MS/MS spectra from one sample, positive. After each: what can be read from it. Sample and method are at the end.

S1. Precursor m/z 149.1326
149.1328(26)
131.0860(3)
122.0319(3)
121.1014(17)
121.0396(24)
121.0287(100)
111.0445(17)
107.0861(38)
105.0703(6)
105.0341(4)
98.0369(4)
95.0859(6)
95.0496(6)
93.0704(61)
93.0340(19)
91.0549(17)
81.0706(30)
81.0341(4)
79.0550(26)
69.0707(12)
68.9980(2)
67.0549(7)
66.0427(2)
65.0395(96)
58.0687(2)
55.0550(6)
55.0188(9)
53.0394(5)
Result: The ion is C11H17+. Confidence 1.00. Collision energy 27.5.
Assigned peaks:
  m/z 53.0394 C4H5+ (loss of C7H12)
  m/z 55.0550 C4H7+ (loss of C7H10)
  m/z 65.0395 C5H5+ (loss of C6H12)
  m/z 67.0549 C5H7+ (loss of C6H10)
  m/z 69.0707 C5H9+ (loss of C6H8)
  m/z 79.0550 C6H7+ (loss of C5H10)
  m/z 81.0706 C6H9+ (loss of C5H8)
  m/z 91.0549 C7H7+ (loss of C4H10)
  m/z 93.0704 C7H9+ (loss of C4H8)
  m/z 95.0859 C7H11+ (loss of C4H6)
  m/z 105.0703 C8H9+ (loss of C3H8)
  m/z 107.0861 C8H11+ (loss of C3H6)
  m/z 121.1014 C9H13+ (loss of C2H4)
  m/z 149.1328 C11H17+ precursor

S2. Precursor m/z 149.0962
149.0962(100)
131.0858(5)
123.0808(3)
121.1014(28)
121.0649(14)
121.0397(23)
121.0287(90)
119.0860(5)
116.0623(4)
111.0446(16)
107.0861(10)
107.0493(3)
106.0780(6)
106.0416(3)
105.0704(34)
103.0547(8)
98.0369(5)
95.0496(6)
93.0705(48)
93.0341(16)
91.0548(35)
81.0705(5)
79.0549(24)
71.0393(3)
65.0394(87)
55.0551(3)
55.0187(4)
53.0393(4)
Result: The ion is C10H13O+. Confidence 1.00. Collision energy 27.5.
Assigned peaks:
  m/z 53.0393 C4H5+ (loss of C6H8O)
  m/z 55.0187 C3H3O+ (loss of C7H10)
  m/z 65.0394 C5H5+ (loss of C5H8O)
  m/z 79.0549 C6H7+ (loss of C4H6O)
  m/z 81.0705 C6H9+ (loss of C4H4O)
  m/z 91.0548 C7H7+ (loss of C3H6O)
  m/z 93.0341 C6H5O+ (loss of C4H8)
  m/z 93.0705 C7H9+ (loss of C3H4O)
  m/z 95.0496 C6H7O+ (loss of C4H6)
  m/z 103.0547 C8H7+ (loss of C2H6O)
  m/z 105.0704 C8H9+ (loss of C2H4O)
  m/z 107.0861 C8H11+ (loss of C2H2O)
  m/z 119.0860 C9H11+ (loss of CH2O)
  m/z 121.0649 C8H9O+ (loss of C2H4)
  m/z 121.1014 C9H13+ (loss of CO)
  m/z 131.0858 C10H11+ (loss of H2O)
  m/z 149.0962 C10H13O+ precursor

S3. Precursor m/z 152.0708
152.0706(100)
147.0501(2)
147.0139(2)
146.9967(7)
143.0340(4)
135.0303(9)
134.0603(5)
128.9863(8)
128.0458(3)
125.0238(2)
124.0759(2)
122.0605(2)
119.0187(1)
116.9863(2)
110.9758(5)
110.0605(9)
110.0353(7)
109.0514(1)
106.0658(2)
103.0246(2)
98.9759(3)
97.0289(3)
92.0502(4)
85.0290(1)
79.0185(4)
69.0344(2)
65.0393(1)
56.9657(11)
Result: Ion C8H10NO2+, likely [M+H]+ of C8H9NO2; structure open. Collision energy 27.5.

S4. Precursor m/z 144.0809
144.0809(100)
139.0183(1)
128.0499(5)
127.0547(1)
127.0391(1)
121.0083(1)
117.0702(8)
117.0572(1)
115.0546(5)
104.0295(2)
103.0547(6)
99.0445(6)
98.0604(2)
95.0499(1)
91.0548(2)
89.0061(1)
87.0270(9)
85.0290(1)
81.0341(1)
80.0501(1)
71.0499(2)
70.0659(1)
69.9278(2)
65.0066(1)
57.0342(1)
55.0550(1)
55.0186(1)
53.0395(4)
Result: The ion is C10H10N+. Confidence 1.00. Collision energy 27.5.
Assigned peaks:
  m/z 53.0395 C4H5+ (loss of C6H5N)
  m/z 55.0550 C4H7+ (loss of C6H3N)
  m/z 80.0501 C5H6N+ (loss of C5H4)
  m/z 91.0548 C7H7+ (loss of C3H3N)
  m/z 103.0547 C8H7+ (loss of C2H3N)
  m/z 115.0546 C9H7+ (loss of CH3N)
  m/z 117.0702 C9H9+ (loss of HCN)
  m/z 127.0547 C10H7+ (loss of NH3)
  m/z 128.0499 C9H6N+ (loss of CH4)
  m/z 144.0809 C10H10N+ precursor

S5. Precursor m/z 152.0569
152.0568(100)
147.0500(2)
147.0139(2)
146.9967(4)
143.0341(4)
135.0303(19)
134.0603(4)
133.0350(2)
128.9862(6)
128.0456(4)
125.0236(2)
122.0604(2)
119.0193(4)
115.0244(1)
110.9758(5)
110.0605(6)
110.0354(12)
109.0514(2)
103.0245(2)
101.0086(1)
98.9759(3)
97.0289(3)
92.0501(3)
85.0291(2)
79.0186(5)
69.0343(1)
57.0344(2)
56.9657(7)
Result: The ion is C5H6N5O+. Collision energy 27.5.

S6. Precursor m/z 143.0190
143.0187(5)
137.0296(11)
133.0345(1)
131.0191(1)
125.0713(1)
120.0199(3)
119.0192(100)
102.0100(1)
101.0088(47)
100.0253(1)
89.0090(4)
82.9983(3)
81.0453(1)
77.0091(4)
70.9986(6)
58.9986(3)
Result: Probably not a sample metabolite as such: magnesium adduct ion, MgC4H7O4+. Confidence 0.52. Collision energy 27.5.

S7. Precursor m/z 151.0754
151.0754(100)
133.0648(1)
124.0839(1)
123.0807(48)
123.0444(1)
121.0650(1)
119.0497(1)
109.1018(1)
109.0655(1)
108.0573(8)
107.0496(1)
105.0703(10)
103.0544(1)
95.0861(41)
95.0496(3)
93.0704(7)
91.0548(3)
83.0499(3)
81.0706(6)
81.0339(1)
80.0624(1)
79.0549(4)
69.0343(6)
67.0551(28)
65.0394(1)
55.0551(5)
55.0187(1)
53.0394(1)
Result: Ion C9H11O2+, likely [M+H]+ of C9H10O2; structure open. Confidence 0.72. Collision energy 27.5.
Possible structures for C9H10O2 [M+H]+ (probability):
  2-Ethyl-4-(2-furanyl)-2-propenal, CCC(C=O)=Cc1ccco1 0.12
  2-methyl-3-(3-methylfuran-2-yl)prop-2-enal, CC(C=O)=Cc1occc1C 0.06
  none of these 0.82
Assigned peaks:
  m/z 55.0551 C4H7+ (loss of C5H4O2)
  m/z 67.0551 C5H7+ (loss of C4H4O2)
  m/z 69.0343 C4H5O+ (loss of C5H6O)
  m/z 79.0549 C6H7+ (loss of C3H4O2)
  m/z 81.0706 C6H9+ (loss of C3H2O2)
  m/z 83.0499 C5H7O+ (loss of C4H4O)
  m/z 91.0548 C7H7+ (loss of C2H4O2)
  m/z 93.0704 C7H9+ (loss of C2H2O2)
  m/z 95.0496 C6H7O+ (loss of C3H4O)
  m/z 95.0861 C7H11+ (loss of C2O2)
  m/z 105.0703 C8H9+ (loss of CH2O2)
  m/z 108.0573 C7H8O+•
  m/z 123.0807 C8H11O+ (loss of CO)
  m/z 151.0754 C9H11O2+ precursor

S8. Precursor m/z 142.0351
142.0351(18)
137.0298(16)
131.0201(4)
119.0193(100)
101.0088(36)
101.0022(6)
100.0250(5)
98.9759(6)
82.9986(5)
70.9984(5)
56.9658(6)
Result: Probably not a sample metabolite as such: magnesium adduct ion, MgC4H8NO3+. Confidence 0.95. Collision energy 27.5.

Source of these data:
Study organism: Syzygium hancei
Mass spectrometer: Q Exactive
Data set: Reference metabolome of Syzygium hancei, several tissues, redundant spectra removed
